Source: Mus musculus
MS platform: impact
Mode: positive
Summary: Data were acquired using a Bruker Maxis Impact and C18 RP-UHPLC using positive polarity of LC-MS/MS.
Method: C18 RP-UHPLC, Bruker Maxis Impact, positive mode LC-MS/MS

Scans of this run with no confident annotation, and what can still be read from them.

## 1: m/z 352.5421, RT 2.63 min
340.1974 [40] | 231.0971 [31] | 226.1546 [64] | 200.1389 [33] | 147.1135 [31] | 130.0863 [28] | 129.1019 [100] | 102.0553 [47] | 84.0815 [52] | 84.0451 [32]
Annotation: Low-mass fragments fit 147.1135 C6H15N2O2+, 130.0863 C6H12NO2+, 102.0553 C4H8NO2+, 84.0815 C5H10N+, 84.0451 C4H6NO+. Possible markers: 84.0815 (lysine or pipecolate immonium), 84.0451 (glutamate or glutamine fragment). Formula: undetermined. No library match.

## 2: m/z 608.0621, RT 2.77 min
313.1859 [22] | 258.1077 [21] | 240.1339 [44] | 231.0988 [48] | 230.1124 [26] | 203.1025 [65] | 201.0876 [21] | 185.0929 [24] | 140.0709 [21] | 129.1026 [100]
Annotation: Low-mass fragments fit 140.0709 C7H10NO2+. Formula: undetermined. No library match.

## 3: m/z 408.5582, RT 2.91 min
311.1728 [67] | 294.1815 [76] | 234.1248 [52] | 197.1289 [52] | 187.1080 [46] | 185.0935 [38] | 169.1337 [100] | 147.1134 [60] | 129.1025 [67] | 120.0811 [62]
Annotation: Low-mass fragments fit 169.1337 C9H17N2O+, 147.1134 C6H15N2O2+. Formula: undetermined. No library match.

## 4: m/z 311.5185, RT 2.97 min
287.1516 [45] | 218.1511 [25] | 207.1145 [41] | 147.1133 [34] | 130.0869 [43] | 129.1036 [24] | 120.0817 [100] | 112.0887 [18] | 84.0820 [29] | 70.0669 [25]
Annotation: Formula: undetermined. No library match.

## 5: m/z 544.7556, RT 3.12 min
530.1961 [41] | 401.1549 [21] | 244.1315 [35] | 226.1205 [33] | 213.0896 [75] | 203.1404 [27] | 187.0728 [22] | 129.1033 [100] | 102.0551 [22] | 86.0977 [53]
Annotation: Low-mass fragments fit 102.0551 C4H8NO2+. Formula: undetermined. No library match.

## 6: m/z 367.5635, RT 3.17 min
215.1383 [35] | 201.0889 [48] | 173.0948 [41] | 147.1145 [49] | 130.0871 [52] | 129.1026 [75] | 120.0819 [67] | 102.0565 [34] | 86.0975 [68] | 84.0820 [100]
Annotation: Formula: undetermined. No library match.

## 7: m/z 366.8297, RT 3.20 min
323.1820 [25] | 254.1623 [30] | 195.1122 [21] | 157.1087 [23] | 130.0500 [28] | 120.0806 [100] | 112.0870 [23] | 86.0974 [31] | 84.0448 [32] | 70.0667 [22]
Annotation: Low-mass fragments fit 157.1087 C6H13N4O+, 130.0500 C5H8NO3+, 112.0870 C5H10N3+, 84.0448 C4H6NO+. Possible markers: 84.0448 (glutamate or glutamine fragment). Formula: undetermined. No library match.

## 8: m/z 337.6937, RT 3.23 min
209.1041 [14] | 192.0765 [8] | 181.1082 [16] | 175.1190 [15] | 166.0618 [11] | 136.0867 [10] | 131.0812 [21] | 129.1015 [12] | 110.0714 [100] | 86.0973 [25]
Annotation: Low-mass fragments fit 136.0867 C7H10N3+, 131.0812 C5H11N2O2+, 110.0714 C5H8N3+. Possible markers: 110.0714 (histidine immonium). Formula: undetermined. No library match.

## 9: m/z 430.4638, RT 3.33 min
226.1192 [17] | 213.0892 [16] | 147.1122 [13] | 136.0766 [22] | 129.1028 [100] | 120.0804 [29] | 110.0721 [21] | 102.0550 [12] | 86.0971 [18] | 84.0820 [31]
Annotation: Low-mass fragments fit 102.0550 C4H8NO2+, 86.0971 C5H12N+. Possible markers: 86.0971 (leucine or isoleucine immonium). Formula: undetermined. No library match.

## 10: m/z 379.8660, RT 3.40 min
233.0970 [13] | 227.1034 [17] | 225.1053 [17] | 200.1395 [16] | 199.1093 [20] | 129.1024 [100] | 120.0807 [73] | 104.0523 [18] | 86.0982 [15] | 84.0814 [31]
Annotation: Low-mass fragments fit 84.0814 C5H10N+. Possible markers: 84.0814 (lysine or pipecolate immonium). Formula: undetermined. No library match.

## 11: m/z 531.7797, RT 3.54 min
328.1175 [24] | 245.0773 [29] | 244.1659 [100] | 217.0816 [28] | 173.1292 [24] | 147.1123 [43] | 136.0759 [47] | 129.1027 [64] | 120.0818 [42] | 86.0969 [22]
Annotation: Low-mass fragments fit 147.1123 C6H15N2O2+, 136.0759 C8H10NO+, 86.0969 C5H12N+. Possible markers: 136.0759 (tyrosine immonium), 86.0969 (leucine or isoleucine immonium). Formula: undetermined. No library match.

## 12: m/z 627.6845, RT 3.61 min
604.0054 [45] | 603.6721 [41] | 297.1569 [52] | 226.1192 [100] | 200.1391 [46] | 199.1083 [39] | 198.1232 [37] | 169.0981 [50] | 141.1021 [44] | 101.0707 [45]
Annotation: Low-mass fragments fit 141.1021 C7H13N2O+, 101.0707 C4H9N2O+. Formula: undetermined. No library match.

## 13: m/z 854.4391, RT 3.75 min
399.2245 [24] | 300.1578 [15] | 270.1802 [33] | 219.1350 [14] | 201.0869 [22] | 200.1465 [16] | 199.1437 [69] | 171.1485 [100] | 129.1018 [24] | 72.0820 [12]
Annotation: Formula: undetermined. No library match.

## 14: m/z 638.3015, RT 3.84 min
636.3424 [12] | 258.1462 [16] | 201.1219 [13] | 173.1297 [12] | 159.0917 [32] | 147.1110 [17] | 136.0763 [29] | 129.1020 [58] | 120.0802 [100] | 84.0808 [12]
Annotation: Low-mass fragments fit 159.0917 C10H11N2+, 136.0763 C8H10NO+, 84.0808 C5H10N+. Possible markers: 159.0917 (tryptophan immonium), 136.0763 (tyrosine immonium). Formula: undetermined. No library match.

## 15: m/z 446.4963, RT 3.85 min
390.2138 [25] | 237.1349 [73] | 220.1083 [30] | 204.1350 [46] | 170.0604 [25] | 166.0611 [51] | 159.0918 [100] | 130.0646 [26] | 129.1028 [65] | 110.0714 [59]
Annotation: Low-mass fragments fit 159.0918 C10H11N2+, 130.0646 C9H8N+, 110.0714 C5H8N3+. Possible markers: 159.0918 (tryptophan immonium), 130.0646 (indole methylene), 110.0714 (histidine immonium). Formula: undetermined. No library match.

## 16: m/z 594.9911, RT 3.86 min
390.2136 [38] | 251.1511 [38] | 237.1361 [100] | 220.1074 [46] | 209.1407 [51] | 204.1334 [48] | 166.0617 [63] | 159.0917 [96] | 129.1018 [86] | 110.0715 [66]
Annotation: Low-mass fragments fit 159.0917 C10H11N2+, 110.0715 C5H8N3+. Possible markers: 159.0917 (tryptophan immonium), 110.0715 (histidine immonium). Formula: undetermined. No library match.

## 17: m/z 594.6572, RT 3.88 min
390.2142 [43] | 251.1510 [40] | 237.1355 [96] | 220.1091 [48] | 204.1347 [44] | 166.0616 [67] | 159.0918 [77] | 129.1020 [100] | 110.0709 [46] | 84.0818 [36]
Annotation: Low-mass fragments fit 159.0918 C10H11N2+, 110.0709 C5H8N3+. Possible markers: 159.0918 (tryptophan immonium), 110.0709 (histidine immonium). Formula: undetermined. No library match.

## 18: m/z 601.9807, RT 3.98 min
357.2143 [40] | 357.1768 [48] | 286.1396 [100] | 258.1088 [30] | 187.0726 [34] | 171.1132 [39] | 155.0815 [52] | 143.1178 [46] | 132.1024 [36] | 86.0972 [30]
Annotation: Low-mass fragments fit 171.1132 C8H15N2O2+, 155.0815 C7H11N2O2+, 143.1178 C7H15N2O+, 132.1024 C6H14NO2+, 86.0972 C5H12N+. Possible markers: 86.0972 (leucine or isoleucine immonium). Formula: undetermined. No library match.

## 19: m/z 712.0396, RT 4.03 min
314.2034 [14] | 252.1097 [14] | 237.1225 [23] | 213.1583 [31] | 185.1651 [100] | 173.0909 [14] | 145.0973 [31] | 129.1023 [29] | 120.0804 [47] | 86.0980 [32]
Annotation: Low-mass fragments fit 145.0973 C6H13N2O2+. Formula: undetermined. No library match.

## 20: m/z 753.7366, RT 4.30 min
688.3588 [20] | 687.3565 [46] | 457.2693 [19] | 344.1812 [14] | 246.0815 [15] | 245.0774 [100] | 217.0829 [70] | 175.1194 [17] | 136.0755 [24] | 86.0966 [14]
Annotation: Low-mass fragments fit 86.0966 C5H12N+. Formula: undetermined. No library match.

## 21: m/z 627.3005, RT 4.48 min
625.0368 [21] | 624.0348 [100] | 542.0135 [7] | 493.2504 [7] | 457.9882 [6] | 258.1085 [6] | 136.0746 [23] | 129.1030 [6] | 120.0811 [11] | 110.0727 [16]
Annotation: Formula: undetermined. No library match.

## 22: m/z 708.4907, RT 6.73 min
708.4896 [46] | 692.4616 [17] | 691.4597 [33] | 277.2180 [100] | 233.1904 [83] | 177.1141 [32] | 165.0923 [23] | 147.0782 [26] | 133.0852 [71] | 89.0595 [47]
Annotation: Ion formula C36H70NO12+; adduct and structure open. This scan alone may not settle the call.
Peak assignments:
  708.4896 precursor
  233.1904 C16H25O+
  177.1141 C11H15NO+•
  133.0852 C6H13O3+
  89.0595 C4H9O2+
